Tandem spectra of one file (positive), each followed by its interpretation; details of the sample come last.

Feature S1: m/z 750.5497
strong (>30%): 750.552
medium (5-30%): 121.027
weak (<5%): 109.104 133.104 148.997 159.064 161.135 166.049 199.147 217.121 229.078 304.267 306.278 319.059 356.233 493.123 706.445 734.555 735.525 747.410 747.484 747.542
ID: Tentative composition C41H77NNaO9+. This ion alone may not settle the call. tR 11.9 min.

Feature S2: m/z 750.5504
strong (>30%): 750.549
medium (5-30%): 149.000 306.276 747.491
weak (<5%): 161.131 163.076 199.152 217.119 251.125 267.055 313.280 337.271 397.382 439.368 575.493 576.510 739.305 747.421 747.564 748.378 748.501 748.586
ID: Composition C41H77NNaO9+; not identified further. This ion alone may not settle the call. tR 11.8 min.

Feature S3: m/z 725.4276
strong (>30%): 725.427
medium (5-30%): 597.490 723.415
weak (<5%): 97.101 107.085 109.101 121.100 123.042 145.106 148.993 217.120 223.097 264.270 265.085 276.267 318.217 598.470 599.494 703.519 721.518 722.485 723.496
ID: Tentative composition C42H61O10+. This scan alone may not settle the call. tR 11.9 min.

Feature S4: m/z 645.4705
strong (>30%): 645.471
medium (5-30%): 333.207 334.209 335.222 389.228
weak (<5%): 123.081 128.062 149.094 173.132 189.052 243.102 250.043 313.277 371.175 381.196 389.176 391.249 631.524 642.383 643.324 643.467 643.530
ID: Tentative composition C37H66NaO7+. tR 11.8 min.

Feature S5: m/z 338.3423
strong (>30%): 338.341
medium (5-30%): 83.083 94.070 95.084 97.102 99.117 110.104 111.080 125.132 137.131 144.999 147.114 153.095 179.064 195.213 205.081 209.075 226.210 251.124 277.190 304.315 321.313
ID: Composition C22H44NO+; not identified further. tR 11.9 min.

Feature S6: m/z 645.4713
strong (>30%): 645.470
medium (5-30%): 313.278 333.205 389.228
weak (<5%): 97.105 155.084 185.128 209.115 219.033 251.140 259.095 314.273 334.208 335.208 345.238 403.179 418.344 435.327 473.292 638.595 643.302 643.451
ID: Tentative composition C37H66NaO7+. This scan alone may not settle the call. tR 11.8 min.

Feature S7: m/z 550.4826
strong (>30%): 260.238 [C18H30N+] 532.473 [C34H62NO3+ (loss of H2O)] 533.477
medium (5-30%): 81.068 91.054 [C7H7+] 94.064 108.082 121.100 [C9H13+] 122.099 131.086 [C10H11+] 134.097 [C9H12N+] 147.104 231.207 243.212 [C18H27+] 248.238 [C17H30N+] 261.241 278.244 502.460 [C33H60NO2+ (loss of CH4O2)] 503.470 [C33H61NO2+•] 514.462 [C34H60NO2+ (loss of 2 H2O)] 534.485 547.262
ID: C34H64NO4+; most likely C34H63NO4 as [M+H]+. No structure assigned. Likely class: Fatty Acyls. Estimated probability 0.97. tR 12.0 min.

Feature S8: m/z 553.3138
strong (>30%): 297.074 315.084 [C15H16NaO6+] 550.627 553.313 [C31H46NaO7+ precursor]
medium (5-30%): 121.031 166.048 205.049 [C11H9O4+] 232.105 233.079 [C11H14NaO4+] 282.276 298.075 310.103 311.110 [C13H20NaO7+] 316.085 494.368 551.527 551.597 551.633
weak (<5%): 234.083 249.113 [C14H17O4+] 550.313 551.432
ID: Tentative composition C31H46NaO7+. Estimated probability 0.63. tR 11.8 min.

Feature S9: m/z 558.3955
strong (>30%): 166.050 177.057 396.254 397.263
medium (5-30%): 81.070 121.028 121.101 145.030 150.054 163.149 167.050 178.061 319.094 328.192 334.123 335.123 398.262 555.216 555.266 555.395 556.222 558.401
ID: Fragments with one fitting formula: 121.101 C9H13+, 81.070 C6H9+. tR 11.9 min.

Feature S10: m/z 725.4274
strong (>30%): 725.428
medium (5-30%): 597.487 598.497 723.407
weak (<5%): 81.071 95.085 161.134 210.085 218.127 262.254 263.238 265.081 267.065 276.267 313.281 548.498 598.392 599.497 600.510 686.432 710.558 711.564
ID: Tentative composition C42H61O10+. This scan alone may not settle the call. tR 11.9 min.

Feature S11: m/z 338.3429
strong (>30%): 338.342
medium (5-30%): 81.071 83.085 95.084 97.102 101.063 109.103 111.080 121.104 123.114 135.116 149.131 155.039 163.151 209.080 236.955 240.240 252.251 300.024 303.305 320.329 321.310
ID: Composition C22H44NO+; not identified further. tR 11.8 min.

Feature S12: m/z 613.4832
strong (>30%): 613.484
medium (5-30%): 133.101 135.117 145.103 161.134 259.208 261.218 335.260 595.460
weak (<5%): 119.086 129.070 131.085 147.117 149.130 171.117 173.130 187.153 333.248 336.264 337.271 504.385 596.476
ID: Tentative composition C39H65O5+. tR 11.9 min.

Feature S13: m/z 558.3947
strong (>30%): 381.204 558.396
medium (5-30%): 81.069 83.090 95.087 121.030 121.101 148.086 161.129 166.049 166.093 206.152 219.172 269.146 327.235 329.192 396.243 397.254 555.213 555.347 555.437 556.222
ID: Fragments with one fitting formula: 121.101 C9H13+, 81.069 C6H9+. tR 11.8 min.

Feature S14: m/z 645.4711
strong (>30%): 645.472 [C37H66NaO7+ precursor]
medium (5-30%): 333.205
weak (<5%): 191.108 229.088 313.275 314.277 334.215 [C20H30O4+•] 367.252 389.229 [C21H34NaO5+] 390.239 573.409 642.512 643.449 643.526
ID: Tentative composition C37H66NaO7+. This scan alone may not settle the call. Estimated probability 0.84. tR 11.9 min.

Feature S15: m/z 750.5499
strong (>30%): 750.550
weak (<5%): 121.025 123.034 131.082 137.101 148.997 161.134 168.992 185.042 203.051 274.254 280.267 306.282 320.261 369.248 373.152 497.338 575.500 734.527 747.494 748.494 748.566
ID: Composition C41H77NNaO9+; not identified further. This ion alone may not settle the call. tR 11.8 min.

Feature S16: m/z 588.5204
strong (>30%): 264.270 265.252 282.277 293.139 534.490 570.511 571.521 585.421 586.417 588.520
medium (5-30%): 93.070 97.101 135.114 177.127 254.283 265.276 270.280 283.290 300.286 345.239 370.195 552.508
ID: Tentative composition C34H70NO6+. This scan alone may not settle the call. tR 11.8 min.

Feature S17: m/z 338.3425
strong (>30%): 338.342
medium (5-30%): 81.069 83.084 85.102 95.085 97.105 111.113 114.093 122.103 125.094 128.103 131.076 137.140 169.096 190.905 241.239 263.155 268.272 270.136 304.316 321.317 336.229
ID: Composition C22H44NO+; not identified further. This scan alone may not settle the call. tR 11.9 min.

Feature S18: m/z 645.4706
strong (>30%): 645.471 [C37H66NaO7+ precursor]
medium (5-30%): 333.202 [C18H30NaO4+] 389.231 [C21H34NaO5+]
weak (<5%): 235.134 293.209 [C16H30NaO3+] 313.271 314.279 334.203 337.271 [C19H38NaO3+] 349.246 390.233 507.375 587.426 [C34H60NaO6+ (loss of C3H6O)] 629.475 643.324 643.440 643.526
ID: Tentative composition C37H66NaO7+. This scan alone may not settle the call. Estimated probability 0.85. tR 11.9 min.

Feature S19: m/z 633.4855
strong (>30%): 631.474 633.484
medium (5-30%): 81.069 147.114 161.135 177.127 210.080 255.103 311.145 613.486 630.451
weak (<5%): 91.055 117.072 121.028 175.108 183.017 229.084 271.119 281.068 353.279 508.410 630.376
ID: Fragments with one fitting formula: 81.069 C6H9+. tR 11.7 min.

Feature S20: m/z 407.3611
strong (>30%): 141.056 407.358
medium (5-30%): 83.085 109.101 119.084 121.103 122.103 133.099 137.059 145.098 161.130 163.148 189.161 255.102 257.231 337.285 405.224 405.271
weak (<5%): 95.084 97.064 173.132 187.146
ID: Fragments with one fitting formula: 173.132 C13H17+, 163.148 C12H19+, 109.101 C8H13+, 83.085 C6H11+. tR 11.9 min.

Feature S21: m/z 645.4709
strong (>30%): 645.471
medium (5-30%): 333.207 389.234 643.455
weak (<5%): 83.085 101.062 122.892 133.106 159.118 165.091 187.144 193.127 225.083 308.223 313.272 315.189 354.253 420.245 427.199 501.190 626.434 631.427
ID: Tentative composition C37H66NaO7+. This scan alone may not settle the call. tR 11.8 min.

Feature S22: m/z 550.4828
strong (>30%): 260.237 [C18H30N+] 532.472 [C34H62NO3+ (loss of H2O)] 533.476
medium (5-30%): 81.068 133.103 146.099 231.211 [C17H27+] 243.212 248.238 249.244 261.240 272.262 278.246 [C18H32NO+] 293.204 502.461 [C33H60NO2+ (loss of CH4O2)] 514.468 534.487
weak (<5%): 82.065 [C5H8N+] 203.179 [C15H23+] 262.246 547.440 548.431
ID: Likely the lipid Cer 34:3;O3 (C34H63NO4, [M+H]+). This scan alone may not settle the call. Estimated probability 0.70. tR 12.0 min.

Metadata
Source: Citrus sinensis
Instrument: maXis 4G
Preparation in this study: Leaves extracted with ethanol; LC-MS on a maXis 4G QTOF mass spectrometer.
Sample: extract: ethanol; material: leaf; method: maXis 4G LC-MS
Title: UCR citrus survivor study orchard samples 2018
